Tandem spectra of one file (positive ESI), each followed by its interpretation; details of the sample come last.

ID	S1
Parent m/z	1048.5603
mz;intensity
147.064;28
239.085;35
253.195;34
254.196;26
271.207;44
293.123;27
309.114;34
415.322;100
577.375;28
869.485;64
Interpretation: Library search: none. Formula: undetermined. Retention 6.4 min.

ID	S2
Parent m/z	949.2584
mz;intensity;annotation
147.043;12;C9H7O2+
293.100;12;C15H17O6+
317.064;5;C16H13O7+
331.079;100;C17H15O7+
332.083;23;
333.061;11;C16H13O8+
493.130;14;
785.223;17;C38H41O18+
786.229;7;
947.274;10;
Interpretation: Ion formula probably C43H49O24+. Retention 5.4 min.

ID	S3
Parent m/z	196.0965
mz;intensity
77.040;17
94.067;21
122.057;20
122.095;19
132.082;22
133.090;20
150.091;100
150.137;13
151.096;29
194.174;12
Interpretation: Likely formula C10H13NO3 ([M+H]+, ion C10H14NO3+). Retention 5.2 min.

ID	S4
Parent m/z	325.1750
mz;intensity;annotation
107.061;29;
148.115;17;
175.123;76;C11H15N2+
193.133;25;C11H17N2O+
202.125;20;
221.127;100;C12H17N2O2+
222.104;17;
237.124;21;
240.111;17;C11H16N2O4+•
325.176;44;C16H25N2O5+ precursor
Interpretation: Ion formula probably C16H25N2O5+. The call may need more than this one scan. Retention 4.4 min.

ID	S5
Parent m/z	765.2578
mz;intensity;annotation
147.044;100;C9H7O2+
167.032;23;
244.098;16;
293.100;45;C15H17O6+
303.049;23;C15H11O7+
317.066;73;C16H13O7+
318.059;15;
479.122;15;C15H27O17+
622.034;19;
763.267;16;
Interpretation: Ion formula probably C36H45O18+. Retention 4.6 min.

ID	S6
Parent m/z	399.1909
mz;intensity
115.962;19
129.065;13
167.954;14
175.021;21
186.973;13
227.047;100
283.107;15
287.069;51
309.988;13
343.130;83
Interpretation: Ion formula probably C22H27N2O5+. Retention 8.8 min.

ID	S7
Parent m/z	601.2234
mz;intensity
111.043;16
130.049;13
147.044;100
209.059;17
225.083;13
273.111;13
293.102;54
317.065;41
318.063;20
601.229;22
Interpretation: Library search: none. Formula: undetermined. Low-mass fragments fit 130.049 C5H8NO3+. Retention 4.5 min.

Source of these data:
Organism: Solanum tuberosum
Acquired on: maXis Impact
Preparation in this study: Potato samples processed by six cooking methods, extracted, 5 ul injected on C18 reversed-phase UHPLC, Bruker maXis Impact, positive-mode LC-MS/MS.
Study design: Metabolites of potato tubers were profiled by C18 LC-MS/MS in positive mode. Six potato types with white, red or purple flesh were compared after six processing methods (raw, baked, fried, chipped, microwaved, steamed), with three replicates each.
Method: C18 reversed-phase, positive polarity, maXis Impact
Treatment: Fries
Strain: Purple Majesty
Material: potato tuber
Flesh color: Purple
Data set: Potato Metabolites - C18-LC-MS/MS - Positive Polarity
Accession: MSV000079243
